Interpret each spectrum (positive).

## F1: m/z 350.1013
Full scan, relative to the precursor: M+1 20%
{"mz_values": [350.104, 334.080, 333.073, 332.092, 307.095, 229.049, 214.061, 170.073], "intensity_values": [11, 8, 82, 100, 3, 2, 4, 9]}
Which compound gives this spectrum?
The ion is C20H16NO5+. RT 800 s. Energy setting: 30.

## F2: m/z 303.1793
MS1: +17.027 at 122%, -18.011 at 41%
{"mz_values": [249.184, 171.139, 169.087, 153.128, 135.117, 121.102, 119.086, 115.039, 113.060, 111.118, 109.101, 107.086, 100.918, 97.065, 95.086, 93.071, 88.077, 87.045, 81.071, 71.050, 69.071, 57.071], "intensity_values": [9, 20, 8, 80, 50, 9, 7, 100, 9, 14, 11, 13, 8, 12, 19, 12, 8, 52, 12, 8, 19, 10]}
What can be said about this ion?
Likely formula C15H26O6 ([M+H]+, ion C15H27O6+). RT 802 s. Energy setting: 30.
Assigned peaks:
- 171.139 C10H19O2+
- 169.087 C9H13O3+
- 153.128 C10H17O+
- 135.117 C10H15+
- 121.102 C9H13+
- 119.086 C9H11+
- 115.039 C5H7O3+
- 113.060 C6H9O2+
- 111.118 C8H15+
- 109.101 C8H13+
- 107.086 C8H11+
- 97.065 C6H9O+
- 95.086 C7H11+
- 93.071 C7H9+
- 87.045 C4H7O2+
- 81.071 C6H9+
- 71.050 C4H7O+
- 69.071 C5H9+
- 57.071 C4H9+

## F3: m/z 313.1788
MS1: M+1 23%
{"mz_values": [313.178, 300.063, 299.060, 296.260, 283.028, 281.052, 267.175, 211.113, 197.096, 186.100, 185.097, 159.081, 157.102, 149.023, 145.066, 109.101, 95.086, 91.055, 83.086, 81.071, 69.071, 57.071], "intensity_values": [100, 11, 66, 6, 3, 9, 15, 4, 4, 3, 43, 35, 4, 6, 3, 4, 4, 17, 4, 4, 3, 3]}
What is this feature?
Losses from the precursor: CH2O2 to 267.175. By mass alone: 157.102 C12H13+, 109.101 C8H13+, 95.086 C7H11+, 91.055 C7H7+, 83.086 C6H11+, 81.071 C6H9+. Often a marker: 91.055 (benzyl or tropylium); isomers are possible. RT 802 s. Energy setting: 30.

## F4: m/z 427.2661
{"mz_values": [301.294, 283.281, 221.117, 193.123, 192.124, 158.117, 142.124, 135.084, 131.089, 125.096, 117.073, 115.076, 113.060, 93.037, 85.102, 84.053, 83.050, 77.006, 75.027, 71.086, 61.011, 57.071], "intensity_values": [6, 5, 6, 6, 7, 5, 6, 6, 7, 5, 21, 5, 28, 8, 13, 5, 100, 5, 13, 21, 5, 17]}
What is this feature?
Likely multiply charged ion. Another ion of the same compound would help confirm this. The spectrum may be mixed. RT 801 s. Energy setting: 30.

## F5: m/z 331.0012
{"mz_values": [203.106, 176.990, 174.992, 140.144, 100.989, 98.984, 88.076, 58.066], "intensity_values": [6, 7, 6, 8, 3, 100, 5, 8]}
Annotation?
By mass alone: 88.076 C4H10NO+. RT 801 s. Energy setting: 30.

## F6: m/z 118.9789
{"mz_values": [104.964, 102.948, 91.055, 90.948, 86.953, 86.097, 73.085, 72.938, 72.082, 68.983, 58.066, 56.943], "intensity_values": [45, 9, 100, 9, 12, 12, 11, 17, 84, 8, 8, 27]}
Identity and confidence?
Likely inorganic or metal-containing ion. This scan alone may not settle the call. RT 802 s. Energy setting: 30.

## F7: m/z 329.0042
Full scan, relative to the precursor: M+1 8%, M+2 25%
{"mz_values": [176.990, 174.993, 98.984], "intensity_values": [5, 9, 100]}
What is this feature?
Best ion formula, uncertain: C9H19Cl3O4P+. The selected precursor is its M+2 isotope peak. RT 802 s. Energy setting: 30.

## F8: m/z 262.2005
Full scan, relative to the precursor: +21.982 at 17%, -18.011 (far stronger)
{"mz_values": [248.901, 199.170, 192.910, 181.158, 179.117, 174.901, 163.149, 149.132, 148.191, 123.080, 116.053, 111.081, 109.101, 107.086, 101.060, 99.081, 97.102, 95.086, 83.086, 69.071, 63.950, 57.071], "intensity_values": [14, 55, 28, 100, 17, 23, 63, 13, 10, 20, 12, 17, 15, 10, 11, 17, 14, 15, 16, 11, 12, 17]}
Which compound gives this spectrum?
Likely formula C13H24O4 ([M+NH4]+, ion C13H28NO4+). RT 802 s. Energy setting: 30.
Assigned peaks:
- 199.170 C12H23O2+
- 163.149 C12H19+
- 123.080 C8H11O+
- 111.081 C7H11O+
- 109.101 C8H13+
- 107.086 C8H11+
- 101.060 C5H9O2+
- 99.081 C6H11O+
- 97.102 C7H13+
- 95.086 C7H11+
- 83.086 C6H11+
- 69.071 C5H9+
- 57.071 C4H9+

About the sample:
Source: Homo sapiens
MS platform: Agilent 6545 QTOF
Sample metadata: extract: 80% methanol; material: breast cancer cells; strain: MDA-MB-231; genotype: KDM2B knockdown (shKDM2B); chromatography: Reversed phase; Agilent InfityLab Poroshell 120 SB-C18 (100 x 2.1mm, 2.7um)
Study: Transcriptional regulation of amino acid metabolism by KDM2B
